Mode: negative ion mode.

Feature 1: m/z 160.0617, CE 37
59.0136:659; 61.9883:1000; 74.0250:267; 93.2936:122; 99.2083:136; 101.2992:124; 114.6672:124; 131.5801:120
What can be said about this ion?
The ion is C6H10NO4-. (p = 1.00). RT 31.6 min.
Annotated peaks: m/z 74.0250 C2H4NO2- (loss of C4H6O2); m/z 59.0136 C2H3O2-

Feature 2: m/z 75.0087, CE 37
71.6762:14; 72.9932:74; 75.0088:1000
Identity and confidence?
The ion is C2H3O3-. May be an in-source fragment. RT 30.1 min.

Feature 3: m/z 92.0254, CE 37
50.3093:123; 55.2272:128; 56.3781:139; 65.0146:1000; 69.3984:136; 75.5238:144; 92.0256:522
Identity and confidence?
C4H2N3-; most likely C4H3N3 as [M-H]-. No structure assigned. This scan alone may not settle the call. (p = 0.92). RT 32.5 min.
Possible structures for C4H3N3 [M-H]- (probability): 2-(aminomethylidene)propanedinitrile, N#CC(C#N)=CN: 0.12; 1H-imidazole-5-carbonitrile, N#Cc1cnc[nH]1: 0.06; 2-cyanoethenylcyanamide, N#CC=CNC#N: 0.04; 1H-pyrazole-4-carbonitrile, N#Cc1cn[nH]c1: 0.03; 1H-imidazole-2-carbonitrile, N#Cc1ncc[nH]1: 0.03; not listed: 0.72
Annotated peaks: m/z 92.0256 C4H2N3- (precursor); m/z 65.0146 C3HN2- (loss of HCN)

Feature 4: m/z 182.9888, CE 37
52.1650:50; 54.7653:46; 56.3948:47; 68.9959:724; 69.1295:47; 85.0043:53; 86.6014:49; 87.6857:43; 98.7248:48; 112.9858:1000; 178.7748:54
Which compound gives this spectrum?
The ion is C3HF6O2-. (p = 0.97). RT 30.8 min.
Annotated peaks: m/z 112.9858 C2F3O2- (loss of CHF3); m/z 68.9959 CF3-

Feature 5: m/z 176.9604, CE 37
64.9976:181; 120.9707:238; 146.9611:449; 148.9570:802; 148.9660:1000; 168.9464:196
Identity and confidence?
Reads as inorganic or metal-containing ion. (p = 0.80). RT 29.2 min.

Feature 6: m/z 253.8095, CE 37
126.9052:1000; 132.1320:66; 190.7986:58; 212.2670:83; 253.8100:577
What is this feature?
Reads as inorganic or metal-containing ion. (p = 0.65). RT 30.3 min.

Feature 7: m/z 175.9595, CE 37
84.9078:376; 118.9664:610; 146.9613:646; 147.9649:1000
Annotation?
Reads as inorganic or metal-containing ion. (p = 0.80). RT 31.7 min.

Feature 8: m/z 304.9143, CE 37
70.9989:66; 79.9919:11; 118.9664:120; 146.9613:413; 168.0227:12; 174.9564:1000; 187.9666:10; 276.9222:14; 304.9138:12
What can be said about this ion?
Reads as inorganic or metal-containing ion. This scan alone may not settle the call. (p = 0.78). RT 29.4 min.

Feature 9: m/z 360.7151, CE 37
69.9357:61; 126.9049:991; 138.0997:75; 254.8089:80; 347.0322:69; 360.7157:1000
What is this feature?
Reads as inorganic or metal-containing ion. (p = 0.65). RT 29.6 min.

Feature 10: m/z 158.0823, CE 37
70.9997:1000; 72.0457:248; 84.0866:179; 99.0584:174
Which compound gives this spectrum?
Best ion formula, uncertain: C7H12NO3-. Some main peaks are unassigned, so the spectrum may be mixed. RT 30.7 min.

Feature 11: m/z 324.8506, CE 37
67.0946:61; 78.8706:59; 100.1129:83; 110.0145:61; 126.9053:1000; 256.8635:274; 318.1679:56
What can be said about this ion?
Reads as inorganic or metal-containing ion. (p = 0.65). RT 29.2 min.

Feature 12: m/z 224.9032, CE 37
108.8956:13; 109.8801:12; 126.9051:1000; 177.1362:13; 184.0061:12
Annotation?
Reads as inorganic or metal-containing ion. (p = 0.65). RT 29.3 min.

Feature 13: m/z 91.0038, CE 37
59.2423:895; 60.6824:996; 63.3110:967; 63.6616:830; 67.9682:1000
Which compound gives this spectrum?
The ion is C2H3O4-. This ion alone may not settle the call. Some main peaks are unassigned, so the spectrum may be mixed. RT 29.4 min.

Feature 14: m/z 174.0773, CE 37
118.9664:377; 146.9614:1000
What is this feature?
Best ion formula, uncertain: C7H12NO4-. Some main peaks are unassigned, so the spectrum may be mixed. RT 29.3 min.

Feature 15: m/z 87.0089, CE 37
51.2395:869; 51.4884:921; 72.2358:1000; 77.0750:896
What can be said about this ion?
Best ion formula, uncertain: C3H3O3-. May be an in-source fragment. Some main peaks are unassigned, so the spectrum may be mixed. RT 31.8 min.

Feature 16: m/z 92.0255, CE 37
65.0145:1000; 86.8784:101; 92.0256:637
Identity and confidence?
Best ion formula, uncertain: C4H2N3-. May be an in-source fragment. (p = 0.87). RT 31.1 min.
Annotated peaks: m/z 92.0256 C4H2N3- (precursor); m/z 65.0145 C3HN2- (loss of HCN)

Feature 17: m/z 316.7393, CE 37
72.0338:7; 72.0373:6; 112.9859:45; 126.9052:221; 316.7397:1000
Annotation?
Reads as inorganic or metal-containing ion. (p = 0.65). RT 31.1 min.

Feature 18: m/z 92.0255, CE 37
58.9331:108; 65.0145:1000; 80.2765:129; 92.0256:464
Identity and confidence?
C4H2N3-; most likely C4H3N3 as [M-H]-. No structure assigned. This scan alone may not settle the call. (p = 0.93). RT 30.3 min.
Possible structures for C4H3N3 [M-H]- (probability): 2-(aminomethylidene)propanedinitrile, N#CC(C#N)=CN: 0.43; 2-aminobut-2-enedinitrile, N#CC=C(N)C#N: 0.04; 1H-pyrazole-4-carbonitrile, N#Cc1cn[nH]c1: 0.03; not listed: 0.50
Annotated peaks: m/z 92.0256 C4H2N3- (precursor); m/z 65.0145 C3HN2- (loss of HCN)

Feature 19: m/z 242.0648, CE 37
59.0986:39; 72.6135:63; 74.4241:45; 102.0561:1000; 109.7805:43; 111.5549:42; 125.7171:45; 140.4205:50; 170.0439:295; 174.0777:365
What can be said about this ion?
C8H13NNaO6-; most likely C7H13NO4 as [M-H+HCOONa]-. No structure assigned. Class: Carboxylic acids and derivatives. This ion alone may not settle the call. (p = 0.92). RT 31.6 min.
Annotated peaks: m/z 174.0777 C7H12NO4- (loss of CHNaO2); m/z 170.0439 C5H9NNaO4- (loss of C3H4O2); m/z 102.0561 C4H8NO2-

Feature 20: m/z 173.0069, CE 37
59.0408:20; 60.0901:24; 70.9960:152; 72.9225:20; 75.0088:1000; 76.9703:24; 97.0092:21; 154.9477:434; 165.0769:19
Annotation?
Tentatively Trifluoroacetic acid, O=C(O)C(F)(F)F (C2HF3O2, [M+CH3COO]-). This ion alone may not settle the call. (p = 0.68). RT 32.4 min.
Annotated peaks: m/z 75.0088 C2H3O3- (loss of C2HF3O); m/z 70.9960 HF2O2-

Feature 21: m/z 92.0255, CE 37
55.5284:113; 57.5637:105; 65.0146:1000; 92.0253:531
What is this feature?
C4H2N3-; most likely C4H3N3 as [M-H]-. No structure assigned. This scan alone may not settle the call. (p = 0.93). RT 29.4 min.
Possible structures for C4H3N3 [M-H]- (probability): 2-(aminomethylidene)propanedinitrile, N#CC(C#N)=CN: 0.43; 2-aminobut-2-enedinitrile, N#CC=C(N)C#N: 0.04; 1H-pyrazole-4-carbonitrile, N#Cc1cn[nH]c1: 0.03; not listed: 0.50
Annotated peaks: m/z 92.0253 C4H2N3- (precursor); m/z 65.0146 C3HN2- (loss of HCN)

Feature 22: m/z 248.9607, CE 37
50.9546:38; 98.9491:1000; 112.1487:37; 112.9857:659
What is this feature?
Reads as inorganic or metal-containing ion. (p = 0.65). RT 31.7 min.

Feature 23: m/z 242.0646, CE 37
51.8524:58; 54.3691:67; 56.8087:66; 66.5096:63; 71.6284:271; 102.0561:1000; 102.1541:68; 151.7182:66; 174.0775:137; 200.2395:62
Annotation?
C8H13NNaO6-; most likely C7H13NO4 as [M-H+HCOONa]-. No structure assigned. Class: Carboxylic acids and derivatives. This ion alone may not settle the call. (p = 0.91). RT 29.1 min.
Annotated peaks: m/z 174.0775 C7H12NO4- (loss of CHNaO2); m/z 102.0561 C4H8NO2-

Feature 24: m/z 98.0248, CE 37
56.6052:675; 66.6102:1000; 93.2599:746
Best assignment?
The ion is C4H4NO2-. This ion alone may not settle the call. Some main peaks are unassigned, so the spectrum may be mixed. RT 31.5 min.

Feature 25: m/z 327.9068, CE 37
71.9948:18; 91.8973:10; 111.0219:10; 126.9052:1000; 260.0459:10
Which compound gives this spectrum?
Reads as inorganic or metal-containing ion. (p = 0.65). RT 29.2 min.

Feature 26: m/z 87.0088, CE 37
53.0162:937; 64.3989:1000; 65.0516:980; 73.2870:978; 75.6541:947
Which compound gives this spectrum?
Best ion formula, uncertain: C3H3O3-. May be an in-source fragment. Some main peaks are unassigned, so the spectrum may be mixed. RT 32.3 min.

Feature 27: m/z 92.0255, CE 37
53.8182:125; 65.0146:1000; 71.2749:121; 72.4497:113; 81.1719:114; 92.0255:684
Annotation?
The ion is C4H2N3-. May be an in-source fragment. (p = 0.93). RT 31.5 min.
Annotated peaks: m/z 92.0255 C4H2N3- (precursor); m/z 65.0146 C3HN2- (loss of HCN)

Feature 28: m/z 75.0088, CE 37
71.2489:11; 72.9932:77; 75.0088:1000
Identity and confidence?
The ion is C2H3O3-. May be an in-source fragment. RT 31.0 min.

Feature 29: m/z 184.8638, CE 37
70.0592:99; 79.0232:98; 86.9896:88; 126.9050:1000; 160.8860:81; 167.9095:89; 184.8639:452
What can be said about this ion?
Reads as inorganic or metal-containing ion. (p = 0.65). RT 29.5 min.

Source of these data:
Source: Mus musculus
MS platform: Thermo Q Exactive Plus Orbitrap
Study design: Primary hepatocytes from GLS2 knockout and wild-type mice were compared after a glutamine-free period and 60 min of glutamine resupply. The aim was to find metabolite features altered by GLS2 loss and to test a retention time prediction model for identifying them.
This injection: genotype: wild type; time: 60 min after glutamine; treatment: 5 mM glutamine resupply after glutamine-free medium; material: primary hepatocytes; chromatography: Other; HILICpak VT50 2D column (150 mm x 2.0 mm, 5 µm particle size, Shodex, Japan)
Dataset: GLS2KO vs WT mouse hepatocytes
